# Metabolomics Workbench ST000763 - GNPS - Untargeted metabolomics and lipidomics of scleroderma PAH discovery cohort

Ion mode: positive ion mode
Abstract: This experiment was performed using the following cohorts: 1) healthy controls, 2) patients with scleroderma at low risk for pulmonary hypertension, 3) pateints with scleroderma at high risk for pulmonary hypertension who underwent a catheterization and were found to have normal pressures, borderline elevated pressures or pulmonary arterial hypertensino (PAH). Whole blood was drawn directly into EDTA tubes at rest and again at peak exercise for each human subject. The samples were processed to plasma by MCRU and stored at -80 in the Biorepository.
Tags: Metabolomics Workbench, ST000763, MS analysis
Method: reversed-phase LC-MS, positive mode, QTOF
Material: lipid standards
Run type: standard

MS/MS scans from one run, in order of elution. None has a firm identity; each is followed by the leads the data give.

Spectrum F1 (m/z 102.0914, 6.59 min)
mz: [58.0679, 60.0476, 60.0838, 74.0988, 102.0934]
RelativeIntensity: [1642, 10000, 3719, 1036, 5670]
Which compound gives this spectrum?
Tentative composition C5H12NO+.

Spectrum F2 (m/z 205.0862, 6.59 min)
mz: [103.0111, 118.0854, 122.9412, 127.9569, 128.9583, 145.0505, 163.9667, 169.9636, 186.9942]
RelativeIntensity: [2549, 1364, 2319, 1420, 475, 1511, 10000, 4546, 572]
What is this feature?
Reads as inorganic or metal-containing ion. (p = 0.80)

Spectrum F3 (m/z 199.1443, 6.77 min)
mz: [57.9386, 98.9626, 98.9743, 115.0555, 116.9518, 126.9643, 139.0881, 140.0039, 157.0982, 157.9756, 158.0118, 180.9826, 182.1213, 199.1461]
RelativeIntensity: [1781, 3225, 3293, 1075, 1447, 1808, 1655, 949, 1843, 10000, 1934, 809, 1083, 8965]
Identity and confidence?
Precursor loses C3H6 to 157.0982.

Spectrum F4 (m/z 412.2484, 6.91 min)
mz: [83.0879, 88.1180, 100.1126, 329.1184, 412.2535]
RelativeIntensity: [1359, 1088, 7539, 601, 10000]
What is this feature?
By mass alone: 100.1126 C6H14N+. Ranked ion formulas (unconfirmed): C25H34NO4+ 0.37.

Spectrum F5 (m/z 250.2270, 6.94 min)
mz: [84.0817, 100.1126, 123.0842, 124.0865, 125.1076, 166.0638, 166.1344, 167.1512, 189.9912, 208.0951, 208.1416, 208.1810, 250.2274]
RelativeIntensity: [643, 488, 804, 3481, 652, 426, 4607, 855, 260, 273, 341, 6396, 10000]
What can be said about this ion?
Ion C15H28N3+, likely [M+H]+ of C15H27N3; structure open. (p = 0.86).
Fragment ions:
- 84.0817 C5H10N+
- 100.1126 C6H14N+
- 124.0865 C6H10N3+
- 125.1076 C7H13N2+
- 166.1344 C9H16N3+ (C6H12 lost)
- 208.1810 C12H22N3+ (C3H6 lost)
- 250.2274 precursor

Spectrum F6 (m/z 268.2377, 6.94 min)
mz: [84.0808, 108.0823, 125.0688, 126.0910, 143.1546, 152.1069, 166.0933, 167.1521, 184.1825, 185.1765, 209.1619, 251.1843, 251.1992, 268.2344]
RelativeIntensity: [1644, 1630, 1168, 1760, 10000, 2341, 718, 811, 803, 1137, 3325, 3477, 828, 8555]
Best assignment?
By mass alone: 143.1546 C8H19N2+, 84.0808 C5H10N+.

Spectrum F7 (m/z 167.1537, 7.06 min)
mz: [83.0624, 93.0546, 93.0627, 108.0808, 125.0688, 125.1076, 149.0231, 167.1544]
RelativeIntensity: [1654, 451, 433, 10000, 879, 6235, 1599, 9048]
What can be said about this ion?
Precursor loses C3H6 to 125.1076, C3H9N to 108.0808. Ranked ion formulas (unconfirmed): C10H19N2+ 0.61. The first would be C10H18N2 as [M+H]+. Assuming C10H19N2+: assigned ions: 125.1076 C7H13N2+, 108.0808 C7H10N+.

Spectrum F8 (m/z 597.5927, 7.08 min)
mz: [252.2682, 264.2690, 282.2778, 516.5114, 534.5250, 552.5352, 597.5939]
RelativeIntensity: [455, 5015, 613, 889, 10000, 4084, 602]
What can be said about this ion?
Likely the lipid Cer 37:1;O2 (C37H73NO3, [M+NH4]+). (p = 0.81).
Fragment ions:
- 252.2682 C17H34N+
- 264.2690 C18H34N+
- 282.2778 C18H36NO+
- 516.5114 C35H66NO+ (C2H11NO2 lost)
- 534.5250 C35H68NO2+ (C2H9NO lost)
- 552.5352 C35H70NO3+ (C2H7N lost)
- 597.5939 precursor

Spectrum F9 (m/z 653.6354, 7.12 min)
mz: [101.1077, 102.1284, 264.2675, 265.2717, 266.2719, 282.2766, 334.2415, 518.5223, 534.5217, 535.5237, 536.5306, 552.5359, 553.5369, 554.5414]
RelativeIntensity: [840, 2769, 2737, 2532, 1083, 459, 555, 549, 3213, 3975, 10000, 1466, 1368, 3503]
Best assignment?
By mass alone: 102.1284 C6H16N+, 101.1077 C5H13N2+. Ranked ion formulas (unconfirmed): C44H81N2O+ 0.12.

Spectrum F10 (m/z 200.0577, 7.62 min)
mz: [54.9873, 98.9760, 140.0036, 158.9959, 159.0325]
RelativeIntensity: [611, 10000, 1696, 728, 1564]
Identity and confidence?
Reads as calcium adduct ion (CaC7H14NO3+). (p = 0.58)

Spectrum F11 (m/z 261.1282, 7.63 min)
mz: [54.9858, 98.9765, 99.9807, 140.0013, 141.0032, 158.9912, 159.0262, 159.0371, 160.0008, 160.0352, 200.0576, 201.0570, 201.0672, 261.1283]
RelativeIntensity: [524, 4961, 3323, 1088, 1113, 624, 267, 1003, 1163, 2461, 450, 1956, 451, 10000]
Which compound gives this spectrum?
Reads as calcium adduct ion (CaC10H25N2OS+). (p = 0.51)

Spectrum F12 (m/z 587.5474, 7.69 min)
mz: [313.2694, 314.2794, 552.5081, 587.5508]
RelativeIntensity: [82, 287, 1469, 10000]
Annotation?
Tentative composition C35H72NO5+.

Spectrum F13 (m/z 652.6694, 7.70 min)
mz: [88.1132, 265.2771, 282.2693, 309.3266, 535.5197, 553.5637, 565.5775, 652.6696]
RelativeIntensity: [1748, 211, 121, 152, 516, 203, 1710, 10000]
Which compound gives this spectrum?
By mass alone: 88.1132 C5H14N+. Ranked ion formulas (unconfirmed): C41H86N3O2+ 0.12.

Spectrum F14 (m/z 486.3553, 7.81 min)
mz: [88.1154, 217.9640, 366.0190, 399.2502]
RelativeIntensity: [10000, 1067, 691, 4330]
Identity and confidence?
Tentative composition C28H49NNaO4+. Another ion of the same compound would help confirm this.

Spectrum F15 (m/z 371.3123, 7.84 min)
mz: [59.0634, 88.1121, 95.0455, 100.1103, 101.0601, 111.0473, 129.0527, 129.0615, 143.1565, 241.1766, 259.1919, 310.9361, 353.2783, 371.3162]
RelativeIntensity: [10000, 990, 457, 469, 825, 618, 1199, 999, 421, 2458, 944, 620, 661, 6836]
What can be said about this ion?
Tentative composition C22H43O4+. This scan alone may not settle the call.

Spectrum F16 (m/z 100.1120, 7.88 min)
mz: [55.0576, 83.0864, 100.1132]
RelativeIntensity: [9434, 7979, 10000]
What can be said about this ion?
The ion is C6H14N+.

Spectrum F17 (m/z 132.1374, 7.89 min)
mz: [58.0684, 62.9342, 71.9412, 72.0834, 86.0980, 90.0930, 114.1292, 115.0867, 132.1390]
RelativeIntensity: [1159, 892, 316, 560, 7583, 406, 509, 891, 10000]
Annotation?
Tentative composition C7H18NO+. The call may need more than this one scan.

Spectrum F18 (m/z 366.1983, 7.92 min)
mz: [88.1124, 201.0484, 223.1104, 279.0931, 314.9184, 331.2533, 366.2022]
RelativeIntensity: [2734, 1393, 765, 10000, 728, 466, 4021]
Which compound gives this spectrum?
By mass alone: 88.1124 C5H14N+. Ranked ion formulas (unconfirmed): C22H28N3S+ 0.13.

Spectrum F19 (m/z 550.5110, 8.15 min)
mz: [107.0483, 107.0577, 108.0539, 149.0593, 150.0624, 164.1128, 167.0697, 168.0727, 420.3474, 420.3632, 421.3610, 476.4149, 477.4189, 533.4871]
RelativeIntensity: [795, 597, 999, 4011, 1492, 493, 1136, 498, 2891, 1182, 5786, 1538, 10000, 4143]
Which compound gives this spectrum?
Tentative composition C35H66NO3+. The selected precursor is its M+2 isotope peak. (p = 0.77)

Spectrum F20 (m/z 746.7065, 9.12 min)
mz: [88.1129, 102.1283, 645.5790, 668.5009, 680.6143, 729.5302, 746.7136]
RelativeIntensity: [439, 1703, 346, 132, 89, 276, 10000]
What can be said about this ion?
By mass alone: 102.1283 C6H16N+, 88.1129 C5H14N+. Ranked ion formulas (unconfirmed): C48H92NO4+ 0.12.

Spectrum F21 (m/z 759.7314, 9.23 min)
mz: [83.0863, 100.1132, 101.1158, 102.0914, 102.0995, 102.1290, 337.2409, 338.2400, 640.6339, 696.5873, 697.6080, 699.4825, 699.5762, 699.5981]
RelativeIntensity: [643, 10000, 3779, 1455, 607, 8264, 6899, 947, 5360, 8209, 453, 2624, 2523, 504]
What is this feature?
By mass alone: 100.1132 C6H14N+, 83.0863 C6H11+.

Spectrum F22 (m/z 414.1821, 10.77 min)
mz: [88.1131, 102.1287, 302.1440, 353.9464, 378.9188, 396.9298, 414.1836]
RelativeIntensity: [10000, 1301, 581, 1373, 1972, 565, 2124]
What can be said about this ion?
By mass alone: 102.1287 C6H16N+, 88.1131 C5H14N+. Ranked ion formulas (unconfirmed): C16H34NO7P2+ 0.08.

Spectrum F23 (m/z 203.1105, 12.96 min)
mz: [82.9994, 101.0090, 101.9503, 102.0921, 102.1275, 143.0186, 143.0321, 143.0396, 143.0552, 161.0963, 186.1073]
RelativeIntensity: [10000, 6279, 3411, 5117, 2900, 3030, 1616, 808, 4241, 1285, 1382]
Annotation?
Not annotated.

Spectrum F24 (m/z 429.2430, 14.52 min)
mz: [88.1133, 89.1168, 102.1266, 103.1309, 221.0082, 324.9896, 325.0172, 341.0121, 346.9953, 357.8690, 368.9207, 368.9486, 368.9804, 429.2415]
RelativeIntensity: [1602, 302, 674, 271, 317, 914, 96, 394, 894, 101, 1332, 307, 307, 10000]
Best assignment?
By mass alone: 102.1266 C6H16N+, 88.1133 C5H14N+.

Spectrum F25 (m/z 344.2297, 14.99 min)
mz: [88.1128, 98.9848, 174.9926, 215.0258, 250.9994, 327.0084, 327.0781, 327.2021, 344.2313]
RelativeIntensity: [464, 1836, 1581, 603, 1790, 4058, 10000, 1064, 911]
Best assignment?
Tentative composition C14H34NO8+. The call may need more than this one scan. Some main peaks are unassigned, so the spectrum may be mixed.

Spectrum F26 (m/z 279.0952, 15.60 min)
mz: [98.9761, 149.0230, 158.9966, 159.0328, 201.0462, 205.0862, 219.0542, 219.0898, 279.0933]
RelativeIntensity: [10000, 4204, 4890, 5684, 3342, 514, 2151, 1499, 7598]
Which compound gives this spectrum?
The ion is C18H16OP+. Some main peaks are unassigned, so the spectrum may be mixed.

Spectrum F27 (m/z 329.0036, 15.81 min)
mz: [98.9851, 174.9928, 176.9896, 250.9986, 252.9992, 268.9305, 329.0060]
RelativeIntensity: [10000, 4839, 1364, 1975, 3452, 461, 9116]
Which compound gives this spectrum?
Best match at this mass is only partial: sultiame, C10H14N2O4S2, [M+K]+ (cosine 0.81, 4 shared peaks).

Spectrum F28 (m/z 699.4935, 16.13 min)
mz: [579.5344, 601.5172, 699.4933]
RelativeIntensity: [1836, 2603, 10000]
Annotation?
Ion C37H73NaO8P+, likely [M+Na]+ of C37H73O8P; structure open. (p = 0.80).
Fragment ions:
- 579.5344 C35H72NaO4+
- 601.5172 C37H70NaO4+ (H3PO4 lost)
- 699.4933 precursor

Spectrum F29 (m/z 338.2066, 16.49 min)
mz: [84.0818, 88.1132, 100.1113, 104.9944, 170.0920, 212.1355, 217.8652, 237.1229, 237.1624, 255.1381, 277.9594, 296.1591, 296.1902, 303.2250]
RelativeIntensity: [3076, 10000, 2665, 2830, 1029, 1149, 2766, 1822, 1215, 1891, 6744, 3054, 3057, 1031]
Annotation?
Precursor loses C3H6 to 296.1591. By mass alone: 100.1113 C6H14N+, 88.1132 C5H14N+, 84.0818 C5H10N+.
